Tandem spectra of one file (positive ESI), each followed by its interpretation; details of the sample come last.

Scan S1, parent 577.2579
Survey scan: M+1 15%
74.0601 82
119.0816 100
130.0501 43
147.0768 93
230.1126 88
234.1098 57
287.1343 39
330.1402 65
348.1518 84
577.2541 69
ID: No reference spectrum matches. Tentative formulas, best first: C23H42N2NaO13+ (93% of fragment height). Low-mass fragments fit 147.0768 C5H11N2O3+, 130.0501 C5H8NO3+, 119.0816 C4H11N2O2+, 74.0601 C3H8NO+. RT = 48 s Collision energy 32.

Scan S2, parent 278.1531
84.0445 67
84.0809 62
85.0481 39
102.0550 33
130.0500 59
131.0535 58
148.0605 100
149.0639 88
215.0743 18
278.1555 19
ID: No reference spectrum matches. Formula: undetermined. Low-mass fragments fit 130.0500 C5H8NO3+, 102.0550 C4H8NO2+, 84.0809 C5H10N+, 84.0445 C4H6NO+. The spectrum may be mixed. RT = 51 s Collision energy 32.

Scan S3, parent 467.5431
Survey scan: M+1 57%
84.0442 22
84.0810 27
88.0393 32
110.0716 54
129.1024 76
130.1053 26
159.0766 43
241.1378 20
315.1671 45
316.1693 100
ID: Likely multiply charged ion. This ion alone may not settle the call. RT = 57 s Collision energy 32.

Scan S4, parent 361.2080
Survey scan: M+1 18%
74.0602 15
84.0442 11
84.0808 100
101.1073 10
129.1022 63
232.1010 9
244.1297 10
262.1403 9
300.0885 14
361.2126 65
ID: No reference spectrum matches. Tentative formulas, best first: C15H29N4O6+ (70% of fragment height). If right, neutral C15H28N4O6, [M+H]+. If C15H29N4O6+: fragments: 262.1403 C10H20N3O5+, 244.1297 C10H18N3O4+, 129.1022 C6H13N2O+, 101.1073 C5H13N2+, 84.0808 C5H10N+, 84.0442 C4H6NO+, 74.0602 C3H8NO+. RT = 63 s Collision energy 32.

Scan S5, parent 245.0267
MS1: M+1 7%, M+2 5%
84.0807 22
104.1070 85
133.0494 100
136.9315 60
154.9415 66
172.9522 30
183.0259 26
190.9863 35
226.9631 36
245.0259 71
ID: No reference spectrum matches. Formula: undetermined. RT = 66 s Collision energy 32.

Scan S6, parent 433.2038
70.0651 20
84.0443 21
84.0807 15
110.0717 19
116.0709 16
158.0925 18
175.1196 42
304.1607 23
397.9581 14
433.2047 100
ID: Ion formula probably C16H29N6O8+. RT = 71 s Collision energy 32.
Possible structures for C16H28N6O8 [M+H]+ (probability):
glutamylglutamylarginine, NC(N)=NCCCC(NC(=O)C(CCC(=O)O)NC(=O)C(N)CCC(=O)O)C(=O)O: 36%
not listed: 64%
Peak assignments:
m/z 433.2047 precursor
m/z 304.1607 C11H22N5O5+
m/z 175.1196 C6H15N4O2+
m/z 158.0925 C6H12N3O2+
m/z 116.0709 C5H10NO2+
m/z 110.0717 C5H8N3+
m/z 84.0807 C5H10N+
m/z 84.0443 C4H6NO+
m/z 70.0651 C4H8N+

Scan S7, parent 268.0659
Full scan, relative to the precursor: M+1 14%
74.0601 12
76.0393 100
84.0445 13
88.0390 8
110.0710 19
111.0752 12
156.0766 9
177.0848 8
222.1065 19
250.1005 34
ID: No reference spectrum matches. Formula: undetermined. Low-mass fragments fit 110.0710 C5H8N3+, 88.0390 C3H6NO2+, 84.0445 C4H6NO+, 76.0393 C2H6NO2+, 74.0601 C3H8NO+. RT = 75 s Collision energy 32.

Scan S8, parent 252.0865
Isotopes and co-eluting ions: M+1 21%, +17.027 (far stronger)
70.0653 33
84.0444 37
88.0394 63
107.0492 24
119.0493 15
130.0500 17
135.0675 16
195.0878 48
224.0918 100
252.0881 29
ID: Ion formula probably C12H14NO5+. RT = 79 s Collision energy 32.
Peak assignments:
m/z 252.0881 precursor
m/z 224.0918 C11H14NO4+ loss of CO
m/z 135.0675 C8H9NO+•
m/z 130.0500 C5H8NO3+
m/z 119.0493 C8H7O+
m/z 107.0492 C7H7O+
m/z 88.0394 C3H6NO2+
m/z 84.0444 C4H6NO+
m/z 70.0653 C4H8N+

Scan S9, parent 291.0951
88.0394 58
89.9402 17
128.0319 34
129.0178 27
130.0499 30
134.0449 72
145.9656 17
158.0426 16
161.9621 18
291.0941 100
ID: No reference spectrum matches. Tentative formulas, best first: C12H16N2NaO5+ (42% of fragment height). Low-mass fragments fit 130.0499 C5H8NO3+, 88.0394 C3H6NO2+. The spectrum may be mixed. RT = 79 s Collision energy 32.

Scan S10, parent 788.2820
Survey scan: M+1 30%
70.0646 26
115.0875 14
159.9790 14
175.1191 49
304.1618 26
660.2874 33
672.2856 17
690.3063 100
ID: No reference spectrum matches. Formula: undetermined. Losses from the precursor: H3PO4 to 690.3063. Low-mass fragments fit 70.0646 C4H8N+. RT = 79 s Collision energy 32.

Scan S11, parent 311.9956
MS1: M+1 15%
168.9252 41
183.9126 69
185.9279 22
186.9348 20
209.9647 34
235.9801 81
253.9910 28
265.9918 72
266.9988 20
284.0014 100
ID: Likely inorganic or metal-containing ion. RT = 84 s Collision energy 32.

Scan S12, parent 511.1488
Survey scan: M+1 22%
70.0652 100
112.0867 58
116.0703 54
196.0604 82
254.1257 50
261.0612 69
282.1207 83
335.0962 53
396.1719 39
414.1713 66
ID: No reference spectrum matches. Tentative formulas, best first: C23H21F2N8O2S+ (96% of fragment height). Low-mass fragments fit 116.0703 C5H10NO2+, 112.0867 C5H10N3+, 70.0652 C4H8N+. RT = 84 s Collision energy 32.

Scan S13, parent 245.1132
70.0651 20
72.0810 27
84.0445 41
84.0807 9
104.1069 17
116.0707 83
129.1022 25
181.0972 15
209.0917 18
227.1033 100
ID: Tentatively Glu-Pro, NC(CCC(=O)O)C(=O)N1CCCC1C(=O)O or a related isomer (C10H16N2O5, [M+H]+). Likely class: Carboxylic acids and derivatives. The spectrum may be mixed. RT = 87 s Collision energy 32.
Possible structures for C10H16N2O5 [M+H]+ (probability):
Glu-Pro, NC(CCC(=O)O)C(=O)N1CCCC1C(=O)O: 65%
not listed: 35%
Peak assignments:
m/z 227.1033 C10H15N2O4+ loss of H2O
m/z 209.0917 C10H13N2O3+ loss of 2 H2O
m/z 181.0972 C9H13N2O2+ loss of CH2O2 + H2O
m/z 129.1022 C6H13N2O+
m/z 116.0707 C5H10NO2+
m/z 104.1069 C5H14NO+
m/z 84.0807 C5H10N+
m/z 84.0445 C4H6NO+
m/z 72.0810 C4H10N+
m/z 70.0651 C4H8N+

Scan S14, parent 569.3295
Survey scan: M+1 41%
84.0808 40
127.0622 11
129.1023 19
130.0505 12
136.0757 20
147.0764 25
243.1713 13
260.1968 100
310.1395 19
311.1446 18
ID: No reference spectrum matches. Formula: undetermined. Low-mass fragments fit 147.0764 C5H11N2O3+, 136.0757 C8H10NO+, 130.0505 C5H8NO3+, 129.1023 C6H13N2O+, 84.0808 C5H10N+. RT = 90 s Collision energy 32.

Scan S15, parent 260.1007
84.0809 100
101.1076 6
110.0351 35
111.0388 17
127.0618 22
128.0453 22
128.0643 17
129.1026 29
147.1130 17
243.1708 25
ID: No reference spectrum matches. Tentative formulas, best first: C6H19N3O6P+ (56% of fragment height). Low-mass fragments fit 147.1130 C6H15N2O2+, 129.1026 C6H13N2O+, 110.0351 C4H4N3O+, 101.1076 C5H13N2+, 84.0809 C5H10N+. The spectrum may be mixed. RT = 90 s Collision energy 32.

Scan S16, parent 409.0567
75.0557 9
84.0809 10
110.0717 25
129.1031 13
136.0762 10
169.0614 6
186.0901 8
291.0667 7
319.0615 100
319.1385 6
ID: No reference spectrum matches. Formula: undetermined. Low-mass fragments fit 169.0614 C7H9N2O3+, 136.0762 C8H10NO+, 110.0717 C5H8N3+, 84.0809 C5H10N+, 75.0557 C2H7N2O+. The spectrum may be mixed. RT = 90 s Collision energy 32.

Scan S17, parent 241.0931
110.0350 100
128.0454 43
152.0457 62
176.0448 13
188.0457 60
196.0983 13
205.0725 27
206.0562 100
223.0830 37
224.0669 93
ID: Likely Acadesine, NC(=O)c1ncn(C2OC(CO)C(O)C2O)c1N (C9H14N4O5, [M+H-H2O]+). The spectrum may be mixed. RT = 91 s Collision energy 32.
Possible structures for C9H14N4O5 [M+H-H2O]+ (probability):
Acadesine, NC(=O)c1ncn(C2OC(CO)C(O)C2O)c1N: 78%
not listed: 22%
Peak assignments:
m/z 224.0669 C9H10N3O4+ loss of NH3
m/z 223.0830 C9H11N4O3+ loss of H2O
m/z 206.0562 C9H8N3O3+ loss of H2O + NH3
m/z 205.0725 C9H9N4O2+ loss of 2 H2O
m/z 188.0457 C9H6N3O2+ loss of 2 H2O + NH3
m/z 176.0448 C8H6N3O2+ loss of CH7NO2
m/z 152.0457 C6H6N3O2+ loss of C3H7NO2
m/z 128.0454 C4H6N3O2+
m/z 110.0350 C4H4N3O+

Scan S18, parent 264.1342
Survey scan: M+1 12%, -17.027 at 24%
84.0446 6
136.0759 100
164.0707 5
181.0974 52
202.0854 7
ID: C13H18N3O3+; most likely C13H17N3O3 as [M+H]+. No structure assigned. Likely class: Carboxylic acids and derivatives. RT = 91 s Collision energy 32.
Possible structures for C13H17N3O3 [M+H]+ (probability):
NC(Cc1ccc(O)cc1)C(=O)NC1CCC(=O)N1 (in silico): 10%
not listed: 90%
Peak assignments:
m/z 202.0854 C12H12NO2+ loss of CH6N2O
m/z 181.0974 C9H13N2O2+ loss of C4H5NO
m/z 164.0707 C9H10NO2+
m/z 136.0759 C8H10NO+
m/z 84.0446 C4H6NO+

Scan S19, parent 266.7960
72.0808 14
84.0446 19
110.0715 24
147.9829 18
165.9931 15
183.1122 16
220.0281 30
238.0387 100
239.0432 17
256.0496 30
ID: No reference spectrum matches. Formula: undetermined. RT = 94 s Collision energy 32.

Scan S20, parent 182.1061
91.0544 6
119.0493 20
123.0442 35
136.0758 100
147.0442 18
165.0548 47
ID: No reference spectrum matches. Formula: undetermined. Low-mass fragments fit 136.0758 C8H10NO+, 123.0442 C7H7O2+. The spectrum may be mixed. RT = 95 s Collision energy 32.

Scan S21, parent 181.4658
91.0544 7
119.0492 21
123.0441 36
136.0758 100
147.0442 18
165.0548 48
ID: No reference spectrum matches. Formula: undetermined. The spectrum may be mixed. RT = 97 s Collision energy 32.

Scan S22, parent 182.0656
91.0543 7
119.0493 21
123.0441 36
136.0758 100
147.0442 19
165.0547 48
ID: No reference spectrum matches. Formula: undetermined. The spectrum may be mixed. RT = 98 s Collision energy 32.

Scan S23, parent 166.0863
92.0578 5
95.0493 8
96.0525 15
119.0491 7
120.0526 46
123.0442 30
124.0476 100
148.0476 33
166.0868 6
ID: Composition C9H12NO2+; not identified further. Much of the strong signal is not assigned to this ion. The spectrum may be mixed. RT = 98 s Collision energy 32.

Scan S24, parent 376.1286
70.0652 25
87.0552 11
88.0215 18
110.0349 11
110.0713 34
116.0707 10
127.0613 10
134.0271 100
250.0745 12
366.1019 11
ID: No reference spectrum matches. Tentative formulas, best first: C13H22N5O6S+ (85% of fragment height). Low-mass fragments fit 116.0707 C5H10NO2+, 110.0713 C5H8N3+, 110.0349 C4H4N3O+, 87.0552 C3H7N2O+, 70.0652 C4H8N+. The spectrum may be mixed. RT = 102 s Collision energy 32.

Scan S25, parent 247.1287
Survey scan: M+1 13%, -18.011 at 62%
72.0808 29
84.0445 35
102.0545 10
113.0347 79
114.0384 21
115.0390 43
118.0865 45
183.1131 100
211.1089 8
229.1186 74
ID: Tentatively H-glu-val-oh, CC(C)C(NC(=O)C(N)CCC(=O)O)C(=O)O or a related isomer (C10H18N2O5, [M+H]+). Likely class: Carboxylic acids and derivatives. RT = 104 s Collision energy 32.
Possible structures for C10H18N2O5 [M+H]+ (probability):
H-glu-val-oh, CC(C)C(NC(=O)C(N)CCC(=O)O)C(=O)O: 61%
gamma-glutamylvaline, CC(C)C(NC(=O)CCC(N)C(=O)O)C(=O)O: 4%
not listed: 35%
Peak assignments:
m/z 229.1186 C10H17N2O4+ loss of H2O
m/z 183.1131 C9H15N2O2+ loss of CH2O2 + H2O
m/z 118.0865 C5H12NO2+
m/z 115.0390 C5H7O3+
m/z 113.0347 C4H5N2O2+
m/z 102.0545 C4H8NO2+
m/z 84.0445 C4H6NO+
m/z 72.0808 C4H10N+

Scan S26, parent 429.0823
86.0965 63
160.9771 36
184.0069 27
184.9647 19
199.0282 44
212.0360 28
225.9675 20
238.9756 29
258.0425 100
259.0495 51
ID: Probably not a sample metabolite as such: iron adduct ion, FeC15H23N3O8+. RT = 106 s Collision energy 32.

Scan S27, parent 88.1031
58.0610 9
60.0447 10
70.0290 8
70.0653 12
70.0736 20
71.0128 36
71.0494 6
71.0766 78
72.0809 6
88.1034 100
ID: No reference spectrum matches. Formula: undetermined. Losses from the precursor: NH3 to 71.0766. RT = 106 s Collision energy 32.

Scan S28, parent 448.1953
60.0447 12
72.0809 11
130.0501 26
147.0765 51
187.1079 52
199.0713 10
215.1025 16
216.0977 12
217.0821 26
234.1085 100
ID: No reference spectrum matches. Formula: undetermined. Low-mass fragments fit 147.0765 C5H11N2O3+, 130.0501 C5H8NO3+, 72.0809 C4H10N+, 60.0447 C2H6NO+. RT = 109 s Collision energy 32.

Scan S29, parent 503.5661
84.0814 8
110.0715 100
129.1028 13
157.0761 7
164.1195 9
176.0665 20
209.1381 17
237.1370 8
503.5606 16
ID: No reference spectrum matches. Formula: undetermined. Low-mass fragments fit 157.0761 C10H9N2+, 129.1028 C6H13N2O+, 110.0715 C5H8N3+. RT = 114 s Collision energy 32.

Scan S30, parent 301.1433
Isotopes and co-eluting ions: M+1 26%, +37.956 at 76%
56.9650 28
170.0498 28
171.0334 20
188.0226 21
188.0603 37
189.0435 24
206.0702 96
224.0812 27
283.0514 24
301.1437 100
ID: Probably not a sample metabolite as such: calcium adduct ion, CaC12H25N2O4+. RT = 115 s Collision energy 32.

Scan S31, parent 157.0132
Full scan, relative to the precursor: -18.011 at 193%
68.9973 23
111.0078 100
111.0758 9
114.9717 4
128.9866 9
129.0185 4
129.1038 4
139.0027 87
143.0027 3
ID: C6H5O5+; most likely C6H4O5 as [M+H]+. No structure assigned. RT = 116 s Collision energy 32.
Possible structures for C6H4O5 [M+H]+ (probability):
2-hydroxy-6-oxopyran-4-carboxylic acid, O=C(O)c1cc(O)oc(=O)c1: 11%
2,5-Furandicarboxylic acid, O=C(O)c1ccc(C(=O)O)o1: 8%
4-hydroxy-6-oxopyran-3-carboxylic acid, O=C(O)c1coc(=O)cc1O: 6%
4-hydroxy-6-oxopyran-2-carboxylic acid, O=C(O)c1cc(O)cc(=O)o1: 5%
not listed: 70%
Peak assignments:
m/z 111.0078 C5H3O3+ loss of CH2O2
m/z 68.9973 C3HO2+ loss of C3H4O3

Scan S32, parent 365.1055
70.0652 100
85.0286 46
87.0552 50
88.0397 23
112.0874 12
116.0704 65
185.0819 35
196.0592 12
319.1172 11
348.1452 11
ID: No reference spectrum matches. Formula: undetermined. Low-mass fragments fit 116.0704 C5H10NO2+, 112.0874 C5H10N3+, 88.0397 C3H6NO2+, 87.0552 C3H7N2O+, 85.0286 C4H5O2+, 70.0652 C4H8N+. The spectrum may be mixed. RT = 119 s Collision energy 32.

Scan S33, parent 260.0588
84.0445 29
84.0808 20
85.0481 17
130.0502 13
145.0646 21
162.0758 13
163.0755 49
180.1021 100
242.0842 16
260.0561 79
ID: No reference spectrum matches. Tentative formulas, best first: C10H14NO5S+ (46% of fragment height). Losses from the precursor: SO3 to 180.1021. Low-mass fragments fit 130.0502 C5H8NO3+, 84.0808 C5H10N+, 84.0445 C4H6NO+. The spectrum may be mixed. RT = 125 s Collision energy 32.

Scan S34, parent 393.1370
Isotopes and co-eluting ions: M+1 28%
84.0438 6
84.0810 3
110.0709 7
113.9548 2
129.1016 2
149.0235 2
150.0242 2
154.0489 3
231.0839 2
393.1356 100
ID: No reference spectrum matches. Formula: undetermined. Losses from the precursor: C6H10O5 to 231.0839. Low-mass fragments fit 110.0709 C5H8N3+, 84.0810 C5H10N+. RT = 126 s Collision energy 32.

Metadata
Source: Homo sapiens
Mass spectrometer: Thermo Q Exactive HF-X Orbitrap
Birth outcome: Not-live birth
Material: seminal plasma
Clinical group: normal semen quality
Sample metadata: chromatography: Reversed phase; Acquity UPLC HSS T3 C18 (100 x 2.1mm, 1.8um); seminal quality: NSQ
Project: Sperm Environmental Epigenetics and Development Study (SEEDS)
